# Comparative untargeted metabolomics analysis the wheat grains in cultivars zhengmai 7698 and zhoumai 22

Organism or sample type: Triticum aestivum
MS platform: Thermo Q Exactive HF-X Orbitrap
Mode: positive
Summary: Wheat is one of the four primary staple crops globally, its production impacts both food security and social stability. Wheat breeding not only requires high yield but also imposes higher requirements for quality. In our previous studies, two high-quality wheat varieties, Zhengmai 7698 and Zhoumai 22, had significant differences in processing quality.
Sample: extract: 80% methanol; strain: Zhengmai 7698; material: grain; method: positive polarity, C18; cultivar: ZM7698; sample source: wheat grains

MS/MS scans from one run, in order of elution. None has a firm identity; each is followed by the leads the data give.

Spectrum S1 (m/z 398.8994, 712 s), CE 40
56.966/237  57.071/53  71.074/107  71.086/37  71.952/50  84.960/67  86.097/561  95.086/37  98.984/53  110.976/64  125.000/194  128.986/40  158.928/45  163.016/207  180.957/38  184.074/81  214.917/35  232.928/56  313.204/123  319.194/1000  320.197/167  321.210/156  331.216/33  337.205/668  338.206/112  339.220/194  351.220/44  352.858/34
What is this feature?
By mass alone: 86.097 C5H12N+, 57.071 C4H9+. The spectrum may be mixed.

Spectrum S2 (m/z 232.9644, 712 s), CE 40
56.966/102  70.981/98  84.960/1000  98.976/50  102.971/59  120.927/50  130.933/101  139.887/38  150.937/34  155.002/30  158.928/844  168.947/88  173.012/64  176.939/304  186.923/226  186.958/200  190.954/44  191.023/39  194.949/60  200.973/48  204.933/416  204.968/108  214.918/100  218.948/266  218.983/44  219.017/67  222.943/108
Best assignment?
Mass differences fit C2H4 to 204.933. The spectrum may be mixed.

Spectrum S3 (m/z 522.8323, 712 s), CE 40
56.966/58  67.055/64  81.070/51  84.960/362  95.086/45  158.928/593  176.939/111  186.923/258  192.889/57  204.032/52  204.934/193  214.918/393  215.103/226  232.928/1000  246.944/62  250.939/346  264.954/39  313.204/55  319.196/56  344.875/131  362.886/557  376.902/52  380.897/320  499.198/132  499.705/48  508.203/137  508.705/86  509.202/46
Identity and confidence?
Likely inorganic or metal-containing ion. (p = 0.80)

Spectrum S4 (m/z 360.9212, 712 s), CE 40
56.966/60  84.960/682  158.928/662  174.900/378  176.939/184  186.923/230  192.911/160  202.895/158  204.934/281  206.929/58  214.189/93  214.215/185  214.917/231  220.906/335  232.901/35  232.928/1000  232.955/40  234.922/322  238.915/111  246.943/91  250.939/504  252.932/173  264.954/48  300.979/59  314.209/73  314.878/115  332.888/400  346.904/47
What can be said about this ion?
Likely inorganic or metal-containing ion. (p = 0.80) The spectrum may be mixed.

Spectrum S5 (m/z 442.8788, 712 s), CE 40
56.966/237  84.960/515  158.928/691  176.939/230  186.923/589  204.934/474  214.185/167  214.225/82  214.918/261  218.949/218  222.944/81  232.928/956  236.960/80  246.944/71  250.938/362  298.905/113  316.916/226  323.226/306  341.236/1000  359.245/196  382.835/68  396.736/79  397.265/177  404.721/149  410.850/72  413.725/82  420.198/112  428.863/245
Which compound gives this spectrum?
Likely inorganic or metal-containing ion. (p = 0.80)

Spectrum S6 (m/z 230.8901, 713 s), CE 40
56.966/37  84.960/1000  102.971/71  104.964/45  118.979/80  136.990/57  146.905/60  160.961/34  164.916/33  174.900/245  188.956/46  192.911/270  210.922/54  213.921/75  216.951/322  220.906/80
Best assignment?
Likely inorganic or metal-containing ion. (p = 0.80)

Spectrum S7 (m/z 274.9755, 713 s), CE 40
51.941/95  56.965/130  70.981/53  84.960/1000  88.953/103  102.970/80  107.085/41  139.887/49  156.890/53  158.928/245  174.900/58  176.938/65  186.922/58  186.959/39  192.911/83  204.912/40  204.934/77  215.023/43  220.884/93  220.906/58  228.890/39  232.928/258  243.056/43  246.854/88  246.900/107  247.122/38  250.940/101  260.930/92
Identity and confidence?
Likely inorganic or metal-containing ion. (p = 0.80)

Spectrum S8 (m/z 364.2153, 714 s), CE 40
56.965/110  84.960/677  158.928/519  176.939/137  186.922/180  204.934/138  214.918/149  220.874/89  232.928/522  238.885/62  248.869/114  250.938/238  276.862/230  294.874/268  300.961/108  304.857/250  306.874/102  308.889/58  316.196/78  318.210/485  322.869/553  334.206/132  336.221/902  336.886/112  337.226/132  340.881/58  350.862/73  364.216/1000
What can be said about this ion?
Mass differences fit CO to 336.221, CH2O2 to 318.210. The spectrum may be mixed.
